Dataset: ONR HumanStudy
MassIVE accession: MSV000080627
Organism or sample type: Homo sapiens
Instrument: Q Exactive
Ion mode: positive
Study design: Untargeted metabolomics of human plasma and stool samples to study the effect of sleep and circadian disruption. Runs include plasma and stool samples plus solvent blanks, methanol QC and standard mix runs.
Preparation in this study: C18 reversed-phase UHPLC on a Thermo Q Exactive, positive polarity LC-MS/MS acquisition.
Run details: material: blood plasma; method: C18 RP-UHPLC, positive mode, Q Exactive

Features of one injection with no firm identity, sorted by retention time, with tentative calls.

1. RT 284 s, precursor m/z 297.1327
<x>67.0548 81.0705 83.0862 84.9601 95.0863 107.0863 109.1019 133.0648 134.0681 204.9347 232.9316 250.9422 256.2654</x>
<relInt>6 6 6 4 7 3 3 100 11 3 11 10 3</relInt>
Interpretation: Ion C15H21O6+, likely [M+H]+ of C15H20O6; structure open.
Peaks: 133.0648 C9H9O+; 95.0863 C7H11+; 83.0862 C6H11+; 81.0705 C6H9+; 67.0548 C5H7+

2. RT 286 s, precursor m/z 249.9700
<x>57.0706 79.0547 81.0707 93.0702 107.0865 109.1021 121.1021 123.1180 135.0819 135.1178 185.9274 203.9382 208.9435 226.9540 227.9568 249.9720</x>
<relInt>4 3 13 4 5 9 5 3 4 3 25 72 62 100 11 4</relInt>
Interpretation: No confident match or formula.

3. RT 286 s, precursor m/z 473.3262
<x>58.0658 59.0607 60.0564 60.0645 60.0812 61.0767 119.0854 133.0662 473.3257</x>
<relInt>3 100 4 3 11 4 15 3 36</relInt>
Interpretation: Best ion formula, uncertain: C29H45O5+. This spectrum alone may not be enough to confirm it. Some main peaks are unassigned, so the spectrum may be mixed.

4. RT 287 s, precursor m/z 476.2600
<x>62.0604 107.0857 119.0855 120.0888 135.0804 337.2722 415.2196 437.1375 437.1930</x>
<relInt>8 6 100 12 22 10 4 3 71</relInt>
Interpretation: Fragments with one fitting formula: 119.0855 C9H11+, 107.0857 C8H11+, 62.0604 C2H8NO+.

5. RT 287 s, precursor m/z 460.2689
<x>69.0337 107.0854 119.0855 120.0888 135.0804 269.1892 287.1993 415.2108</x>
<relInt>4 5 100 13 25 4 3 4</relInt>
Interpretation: Fragments with one fitting formula: 119.0855 C9H11+. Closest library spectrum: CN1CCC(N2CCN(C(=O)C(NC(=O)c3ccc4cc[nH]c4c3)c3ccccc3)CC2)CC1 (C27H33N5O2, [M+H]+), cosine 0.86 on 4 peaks; too weak to name it.

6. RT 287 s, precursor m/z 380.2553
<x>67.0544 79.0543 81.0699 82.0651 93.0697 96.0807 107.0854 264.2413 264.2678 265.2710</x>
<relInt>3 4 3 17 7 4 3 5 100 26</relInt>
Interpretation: Likely the lipid SPBP 18:1;O2 (C18H38NO5P, [M+H]+).

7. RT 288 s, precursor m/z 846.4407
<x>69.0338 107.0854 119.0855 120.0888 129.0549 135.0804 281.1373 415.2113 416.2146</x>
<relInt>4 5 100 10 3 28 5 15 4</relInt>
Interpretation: Best ion formula, uncertain: C48H64NO12+. Another ion of the same compound would help confirm this.
Peaks: 415.2113 C24H31O6+; 281.1373 C15H21O5+; 135.0804 C9H11O+; 119.0855 C9H11+; 107.0854 C8H11+; 69.0338 C4H5O+

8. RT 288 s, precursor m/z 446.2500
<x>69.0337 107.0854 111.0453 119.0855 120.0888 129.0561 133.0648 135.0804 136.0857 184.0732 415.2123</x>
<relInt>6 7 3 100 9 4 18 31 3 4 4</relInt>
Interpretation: Ion C25H36NO6+, likely [M+NH4]+ of C25H32O6; structure open.
Peaks: 135.0804 C9H11O+; 133.0648 C9H9O+; 119.0855 C9H11+; 107.0854 C8H11+; 69.0337 C4H5O+
Ranked candidates for C25H32O6 [M+NH4]+: Cc1ccc(C2OC(C(O)CO)C3OC(c4ccc(C)c(C)c4)OC(C)C3O2)cc1C 0.13; Cc1ccc(C2OC3COC(c4ccc(C(C)C)cc4)OC3C(C(O)CO)O2)cc1C 0.09; Cc1ccc(C2OCC3OC(c4ccc(C(C)C)cc4)OC(C(O)CO)C3O2)cc1C 0.05; something else 0.73
